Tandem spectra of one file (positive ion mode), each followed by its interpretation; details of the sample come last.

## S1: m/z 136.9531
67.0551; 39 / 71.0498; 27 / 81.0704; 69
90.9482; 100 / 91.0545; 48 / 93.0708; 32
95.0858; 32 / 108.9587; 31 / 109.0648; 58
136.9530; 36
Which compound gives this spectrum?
Probably not a sample metabolite as such: iron adduct ion, FeCH5O4+. Estimated probability 0.97. Observed at 2.1 min.

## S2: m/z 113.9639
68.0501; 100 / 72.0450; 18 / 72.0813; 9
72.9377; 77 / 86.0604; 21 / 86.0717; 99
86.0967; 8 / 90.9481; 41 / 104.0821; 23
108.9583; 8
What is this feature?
Probably not a sample metabolite as such: iron adduct ion, FeC2H4NO+. Estimated probability 0.97. Observed at 2.0 min.

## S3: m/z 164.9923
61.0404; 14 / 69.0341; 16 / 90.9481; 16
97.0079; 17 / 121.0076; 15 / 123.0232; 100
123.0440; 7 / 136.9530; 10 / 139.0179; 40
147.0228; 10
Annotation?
No confident match or formula. Observed at 2.0 min.

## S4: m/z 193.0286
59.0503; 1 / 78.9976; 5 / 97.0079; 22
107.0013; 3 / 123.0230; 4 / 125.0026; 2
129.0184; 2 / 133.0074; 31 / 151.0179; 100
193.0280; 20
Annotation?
Losses from the precursor: C2H2O to 151.0179, C2H4O2 to 133.0074. Observed at 2.0 min.

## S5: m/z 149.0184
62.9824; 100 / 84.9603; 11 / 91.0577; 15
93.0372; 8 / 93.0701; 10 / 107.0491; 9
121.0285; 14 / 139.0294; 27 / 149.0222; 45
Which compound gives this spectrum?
Likely inorganic or metal-containing ion. This scan alone may not settle the call. Estimated probability 0.78. Observed at 2.0 min.

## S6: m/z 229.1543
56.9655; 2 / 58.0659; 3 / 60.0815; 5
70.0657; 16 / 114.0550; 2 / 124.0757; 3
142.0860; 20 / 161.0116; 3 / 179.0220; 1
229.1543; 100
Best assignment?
[M]+ of C11H21N2O3; best candidate, uncertain: Tmap, CC(C(=O)N1CCCC1C(=O)[O-])[N+](C)(C)C. Class: Carboxylic acids and derivatives. Estimated probability 0.69. Observed at 2.0 min.
Possible structures for C11H20N2O3 [M]+ (probability): Tmap, CC(C(=O)N1CCCC1C(=O)[O-])[N+](C)(C)C, p=0.69; something else, p=0.31
Annotated peaks: 229.1543 C11H21N2O3+ precursor; 142.0860 C7H12NO2+ loss of C4H9NO; 124.0757 C7H10NO+; 114.0550 C5H8NO2+; 70.0657 C4H8N+; 60.0815 C3H10N+; 58.0659 C3H8N+

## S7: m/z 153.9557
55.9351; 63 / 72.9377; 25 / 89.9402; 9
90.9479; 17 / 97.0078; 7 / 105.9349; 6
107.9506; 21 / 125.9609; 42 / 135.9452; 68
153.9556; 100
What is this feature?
Probably not a sample metabolite as such: iron adduct ion, FeC2H5NO2Na+. Estimated probability 0.97. Observed at 2.1 min.

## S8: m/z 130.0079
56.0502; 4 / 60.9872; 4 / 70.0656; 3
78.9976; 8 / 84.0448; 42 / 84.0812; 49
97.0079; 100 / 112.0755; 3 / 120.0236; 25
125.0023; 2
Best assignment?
Probably not a sample metabolite as such: aluminium adduct ion, AlC3H5NO3+. Estimated probability 0.52. Observed at 2.1 min.

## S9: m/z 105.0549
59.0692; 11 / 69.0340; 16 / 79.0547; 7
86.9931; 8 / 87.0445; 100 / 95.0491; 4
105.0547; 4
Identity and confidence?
C4H9O3+; most likely C4H8O3 as [M+H]+. No structure assigned. Estimated probability 0.75. Observed at 2.0 min.
Possible structures for C4H8O3 [M+H]+ (probability): 4-Hydroxybutyric acid, O=C(O)CCCO, p=0.12; something else, p=0.88
Annotated peaks: 105.0547 C4H9O3+ precursor; 87.0445 C4H7O2+ loss of H2O; 69.0340 C4H5O+ loss of 2 H2O

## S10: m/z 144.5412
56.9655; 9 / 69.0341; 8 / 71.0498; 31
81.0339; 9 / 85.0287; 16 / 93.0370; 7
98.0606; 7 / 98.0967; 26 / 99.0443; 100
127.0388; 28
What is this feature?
Unassigned. Observed at 2.0 min.

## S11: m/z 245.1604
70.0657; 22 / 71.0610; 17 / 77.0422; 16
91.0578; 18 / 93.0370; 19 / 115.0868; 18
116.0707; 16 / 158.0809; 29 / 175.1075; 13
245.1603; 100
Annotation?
C10H21N4O3+; most likely C10H20N4O3 as [M+H]+. No structure assigned. Observed at 2.0 min.

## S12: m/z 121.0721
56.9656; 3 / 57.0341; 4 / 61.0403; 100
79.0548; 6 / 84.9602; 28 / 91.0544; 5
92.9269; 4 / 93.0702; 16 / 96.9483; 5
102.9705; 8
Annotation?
Possibly a dimer of the ion at 61.0403. Observed at 2.0 min.

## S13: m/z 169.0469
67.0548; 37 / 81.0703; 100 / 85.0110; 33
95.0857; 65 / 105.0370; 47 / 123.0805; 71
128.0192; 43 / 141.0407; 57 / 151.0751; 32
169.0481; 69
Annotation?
By mass alone: 67.0548 C5H7+. Observed at 2.1 min.

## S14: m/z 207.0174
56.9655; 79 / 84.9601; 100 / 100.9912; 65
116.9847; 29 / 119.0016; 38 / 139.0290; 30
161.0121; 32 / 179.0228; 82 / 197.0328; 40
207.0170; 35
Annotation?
Probably not a sample metabolite as such: calcium adduct ion, CaC5H11O6+. Estimated probability 0.72. Observed at 2.0 min.

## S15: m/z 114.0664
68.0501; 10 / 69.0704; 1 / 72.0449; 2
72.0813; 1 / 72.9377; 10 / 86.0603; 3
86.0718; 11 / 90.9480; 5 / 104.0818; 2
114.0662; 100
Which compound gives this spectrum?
Tentative composition C4H8N3O+. Observed at 2.1 min.

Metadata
Organism: Homo sapiens
Study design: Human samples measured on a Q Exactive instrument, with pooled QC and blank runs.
Sample metadata: method: Q Exactive
Data set: data grenoble-08-06-2020-blabla
Keywords: chu
